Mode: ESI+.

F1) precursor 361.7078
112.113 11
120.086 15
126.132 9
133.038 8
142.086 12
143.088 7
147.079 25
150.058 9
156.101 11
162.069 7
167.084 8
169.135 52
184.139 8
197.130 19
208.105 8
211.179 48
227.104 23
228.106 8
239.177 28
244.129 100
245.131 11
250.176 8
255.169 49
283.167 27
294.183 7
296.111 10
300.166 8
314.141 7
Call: Low-mass fragments fit 112.113 C7H14N+. No confident formula. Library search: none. Retention 450 s.

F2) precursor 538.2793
127.089 9
148.005 100 C2H7NNaO3S+
149.998 10 C5H5NNaOS+
155.125 9
162.093 15
187.115 8 C10H19OS+
207.109 8
215.139 34
234.131 10
250.123 8
251.096 8 C10H19O5S+
280.188 19 C14H27NNaO3+
282.275 13
318.140 8
377.244 9
395.255 33
396.261 12
411.252 40
412.254 11
413.264 37 C22H39NO4S+•
414.261 12
415.271 9
431.278 9
484.245 44
485.250 18
502.253 28
520.268 18
536.257 9
Call: [M+Na]+ of C26H45NO7S; probably Taurocholic acid, CC(CCC(=O)NCCS(=O)(=O)O)C1CCC2C3C(O)CC4CC(O)CCC4(C)C3CC(O)C12C or a near isomer. Likely class: Steroids and steroid derivatives. Retention 479 s.
Possible structures for C26H45NO7S [M+Na]+ (probability): Taurocholic acid, CC(CCC(=O)NCCS(=O)(=O)O)C1CCC2C3C(O)CC4CC(O)CCC4(C)C3CC(O)C12C (0.20); CC(CCC(=O)NCCS(=O)(=O)O)C1CCC2C3(O)CCC4CC(O)CCC4(C)C3CC(O)C12C (0.06); CC(CCC(=O)NCCS(=O)(=O)O)C1CCC2C3CC(O)C4CC(O)CCC4(C)C3CC(O)C12C (0.05); CC(CCC(=O)NCCS(=O)(=O)O)C1CCC2C3C(O)CC4CC(O)CCC4(C)C3(O)CCC12C (0.04); not listed (0.65)

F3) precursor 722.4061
132.104 3
147.079 11 C8H9N3+•
169.132 14
183.180 3
197.128 6 C10H17N2O2+
211.181 12 C12H23N2O+
227.098 6 C5H15N4O6+
229.156 14 C11H21N2O3+
239.176 29 C13H23N2O2+
240.181 4
244.129 100
245.128 11
246.132 3
253.224 2
255.174 9
261.121 2
266.152 3
283.161 4
285.139 3
336.225 10 C13H30N5O5+
337.224 3
365.202 4
369.173 8
380.217 7
381.216 3
392.215 3
397.176 4
440.248 6
Call: Likely formula C34H55N7O10 ([M+H]+, ion C34H56N7O10+). Retention 451 s.

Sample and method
Species: Cutibacterium acnes
Instrument: maXis
Study design: Cutibacterium acnes and Staphylococcus aureus were grown alone and together in BHI liquid medium under anaerobic conditions for 3-5 days. Culture supernatants were extracted with XAD16 resin to compare the metabolites of monocultures and cocultures. Medium blanks, solvent blanks and a standard mix were also run.
Preparation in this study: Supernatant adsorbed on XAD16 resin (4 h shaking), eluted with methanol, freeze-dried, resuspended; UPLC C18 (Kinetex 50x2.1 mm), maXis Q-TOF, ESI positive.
Medium: BHI liquid medium
Method: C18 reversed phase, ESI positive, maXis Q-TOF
Strain: KPA171202
Material: culture supernatant XAD16 extract
Treatment: monoculture
Setting: anaerobic culture
Title: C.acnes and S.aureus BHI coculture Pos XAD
